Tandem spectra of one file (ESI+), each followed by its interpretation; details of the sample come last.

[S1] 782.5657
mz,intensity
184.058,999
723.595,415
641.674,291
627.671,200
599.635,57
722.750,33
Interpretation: Best ion formula, uncertain: C44H81NO8P+. It comes off at 56.6 min.

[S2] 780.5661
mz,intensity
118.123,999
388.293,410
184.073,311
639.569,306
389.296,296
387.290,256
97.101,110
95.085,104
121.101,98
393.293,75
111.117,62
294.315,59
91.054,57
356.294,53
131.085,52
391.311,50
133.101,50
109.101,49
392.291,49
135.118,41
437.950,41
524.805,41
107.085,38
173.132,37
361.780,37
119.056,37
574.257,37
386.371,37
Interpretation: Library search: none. Formula: undetermined. By mass alone: 121.101 C9H13+, 118.123 C6H16NO+, 111.117 C8H15+, 97.101 C7H13+, 95.085 C7H11+, 91.054 C7H7+. It comes off at 58.5 min.

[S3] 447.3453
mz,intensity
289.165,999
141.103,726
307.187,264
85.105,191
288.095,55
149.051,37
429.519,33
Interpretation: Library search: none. Candidate ion formulas, none certain: C23H47N2O6+, score 0.11. It comes off at 56.3 min.

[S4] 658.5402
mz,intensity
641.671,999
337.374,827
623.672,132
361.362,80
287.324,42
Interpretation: Ion formula C41H72NO5+; adduct and structure open. A better scan would help confirm this. Some main peaks are unassigned, so the spectrum may be mixed. It comes off at 56.9 min.

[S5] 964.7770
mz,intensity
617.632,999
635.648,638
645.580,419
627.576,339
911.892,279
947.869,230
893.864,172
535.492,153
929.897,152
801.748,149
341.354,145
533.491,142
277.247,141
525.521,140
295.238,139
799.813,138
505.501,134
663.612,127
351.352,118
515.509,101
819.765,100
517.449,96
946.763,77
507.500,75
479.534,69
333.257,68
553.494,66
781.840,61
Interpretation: Best ion formula, uncertain: C57H106NO10+. Class: Glycerolipids. A better scan would help confirm this. Estimated probability 0.90. It comes off at 57.9 min.
Annotated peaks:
- 333.257 = C25H33+
- 505.501 = C34H65O2+
- 515.509 = C35H65NO+•
- 533.491 = C35H65O3+
- 553.494 = C38H65O2+
- 635.648 = C46H83+
- 645.580 = C42H77O4+
- 946.763 = C57H104NO9+ loss of H2O

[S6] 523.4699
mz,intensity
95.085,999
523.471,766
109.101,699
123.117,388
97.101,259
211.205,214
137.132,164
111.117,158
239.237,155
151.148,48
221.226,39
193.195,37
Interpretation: Best ion formula, uncertain: C33H63O4+. It comes off at 57.8 min.
Annotated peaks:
- 95.085 = C7H11+
- 97.101 = C7H13+
- 109.101 = C8H13+
- 111.117 = C8H15+
- 123.117 = C9H15+
- 137.132 = C10H17+
- 151.148 = C11H19+
- 211.205 = C14H27O+
- 239.237 = C16H31O+
- 523.471 = C33H63O4+ precursor

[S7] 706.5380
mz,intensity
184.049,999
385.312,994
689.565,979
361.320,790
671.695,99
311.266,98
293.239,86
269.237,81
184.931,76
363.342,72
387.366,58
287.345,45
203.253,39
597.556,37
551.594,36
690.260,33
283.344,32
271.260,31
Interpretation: Best ion formula, uncertain: C38H77NO8P+. Class: Glycerophospholipids. Estimated probability 0.55. It comes off at 55.8 min.
Annotated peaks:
- 385.312 = C26H41O2+

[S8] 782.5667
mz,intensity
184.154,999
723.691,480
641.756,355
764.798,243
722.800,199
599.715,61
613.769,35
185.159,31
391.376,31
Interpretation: Best ion formula, uncertain: C44H81NO8P+. Some main peaks are unassigned, so the spectrum may be mixed. It comes off at 58.9 min.

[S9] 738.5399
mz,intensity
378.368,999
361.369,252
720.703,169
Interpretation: Best ion formula, uncertain: C42H77NO7P+. A better scan would help confirm this. Some main peaks are unassigned, so the spectrum may be mixed. It comes off at 56.2 min.

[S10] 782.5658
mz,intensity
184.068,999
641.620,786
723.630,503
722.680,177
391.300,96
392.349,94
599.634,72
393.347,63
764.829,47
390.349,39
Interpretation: Best ion formula, uncertain: C44H81NO8P+. Some main peaks are unassigned, so the spectrum may be mixed. It comes off at 57.6 min.

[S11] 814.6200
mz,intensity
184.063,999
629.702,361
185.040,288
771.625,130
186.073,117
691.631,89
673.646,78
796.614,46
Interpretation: Best ion formula, uncertain: C49H84NO8+. A better scan would help confirm this. Some main peaks are unassigned, so the spectrum may be mixed. It comes off at 57.1 min.

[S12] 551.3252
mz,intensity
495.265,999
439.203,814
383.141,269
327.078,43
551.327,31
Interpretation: C34H48O4P+; most likely C34H47O4P as [M+H]+. No structure assigned. Estimated probability 0.75. It comes off at 58.4 min.
Structure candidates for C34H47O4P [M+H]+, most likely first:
- bis(2,4-ditert-butylphenyl) phenyl phosphate, CC(C)(C)c1ccc(OP(=O)(Oc2ccccc2)Oc2ccc(C(C)(C)C)cc2C(C)(C)C)c(C(C)(C)C)c1 (0.28)
- CC(C)(C)c1ccc(OP(=O)(Oc2ccc(C(C)(C)C)cc2)Oc2ccc(C(C)(C)C)cc2C(C)(C)C)cc1 (in silico) (0.03)
- none of these (0.69)
Annotated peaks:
- 327.078 = C18H16O4P+
- 383.141 = C22H24O4P+ loss of C12H24
- 439.203 = C26H32O4P+ loss of C8H16
- 495.265 = C30H40O4P+ loss of C4H8
- 551.327 = C34H48O4P+ precursor

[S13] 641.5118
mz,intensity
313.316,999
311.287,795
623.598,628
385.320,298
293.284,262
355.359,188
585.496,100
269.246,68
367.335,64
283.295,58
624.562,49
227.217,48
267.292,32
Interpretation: Ion formula C41H69O5+; adduct and structure open. A better scan would help confirm this. Some main peaks are unassigned, so the spectrum may be mixed. It comes off at 57.9 min.

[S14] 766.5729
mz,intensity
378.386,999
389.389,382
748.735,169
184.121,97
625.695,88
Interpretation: Ion formula C44H81NO7P+; adduct and structure open. Class: Glycerophospholipids. A better scan would help confirm this. Estimated probability 0.96. It comes off at 58.5 min.

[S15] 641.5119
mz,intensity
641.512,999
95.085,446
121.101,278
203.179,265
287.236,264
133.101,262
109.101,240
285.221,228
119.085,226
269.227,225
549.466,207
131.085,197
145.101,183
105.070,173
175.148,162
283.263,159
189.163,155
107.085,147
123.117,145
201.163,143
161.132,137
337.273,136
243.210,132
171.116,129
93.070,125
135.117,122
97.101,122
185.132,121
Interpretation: Best ion formula, uncertain: C41H69O5+. It comes off at 56.9 min.
Annotated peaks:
- 93.070 = C7H9+
- 95.085 = C7H11+
- 97.101 = C7H13+
- 105.070 = C8H9+
- 107.085 = C8H11+
- 109.101 = C8H13+
- 119.085 = C9H11+
- 121.101 = C9H13+
- 123.117 = C9H15+
- 131.085 = C10H11+
- 133.101 = C10H13+
- 135.117 = C10H15+
- 145.101 = C11H13+
- 161.132 = C12H17+
- 171.116 = C13H15+
- 175.148 = C13H19+
- 185.132 = C14H17+
- 189.163 = C14H21+
- 201.163 = C15H21+
- 203.179 = C15H23+
- 243.210 = C18H27+
- 269.227 = C20H29+
- 283.263 = C18H35O2+
- 285.221 = C20H29O+
- 287.236 = C20H31O+
- 337.273 = C21H37O3+
- 549.466 = C38H61O2+ loss of C3H8O3
- 641.512 = C41H69O5+ precursor

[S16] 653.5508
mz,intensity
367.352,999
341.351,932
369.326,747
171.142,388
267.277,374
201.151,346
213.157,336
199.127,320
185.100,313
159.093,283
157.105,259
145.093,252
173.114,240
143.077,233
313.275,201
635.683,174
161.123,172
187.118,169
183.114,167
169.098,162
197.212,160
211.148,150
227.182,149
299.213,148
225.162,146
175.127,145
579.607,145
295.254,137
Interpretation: Ion formula C43H73O4+; adduct and structure open. A better scan would help confirm this. It comes off at 56.7 min.

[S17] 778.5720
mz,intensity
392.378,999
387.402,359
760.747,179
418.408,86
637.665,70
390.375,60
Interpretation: Ion formula C45H81NO7P+; adduct and structure open. A better scan would help confirm this. Some main peaks are unassigned, so the spectrum may be mixed. It comes off at 58.3 min.

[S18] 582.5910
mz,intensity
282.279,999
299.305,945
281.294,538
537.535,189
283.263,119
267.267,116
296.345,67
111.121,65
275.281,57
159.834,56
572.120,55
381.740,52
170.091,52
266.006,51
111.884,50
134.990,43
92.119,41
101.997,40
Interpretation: Tentatively N-[2-(hexadecanoylamino)ethyl]octadecanamide, CCCCCCCCCCCCCCCCCC(=O)NCCNC(=O)CCCCCCCCCCCCCCC or a related isomer (C36H72N2O2, [M+NH4]+). Estimated probability 0.63. It comes off at 57.1 min.
Structure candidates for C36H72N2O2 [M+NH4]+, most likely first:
- N-[2-(hexadecanoylamino)ethyl]octadecanamide, CCCCCCCCCCCCCCCCCC(=O)NCCNC(=O)CCCCCCCCCCCCCCC (0.63)
- none of these (0.37)
Annotated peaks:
- 281.294 = C18H37N2+
- 282.279 = C18H36NO+
- 283.263 = C18H35O2+
- 299.305 = C18H39N2O+
- 537.535 = C34H69N2O2+ loss of C2H7N

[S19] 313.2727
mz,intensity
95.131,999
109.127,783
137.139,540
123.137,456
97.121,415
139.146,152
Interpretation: Best ion formula, uncertain: C19H37O3+. It comes off at 58.8 min.

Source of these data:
Sample origin: Mus musculus; MERS coronavirus
MS platform: LTQ Orbitrap Velos
Sample: strain: C57BL/6J-hDPP4; treatment: icMERS-CoV MA1 infection, 5x10^6 pfu; time: day 4; dose: 5x10^6 pfu; method: lipidomics LC-MS/MS positive mode, LTQ Orbitrap Velos, HSS T3; material: lung
Project: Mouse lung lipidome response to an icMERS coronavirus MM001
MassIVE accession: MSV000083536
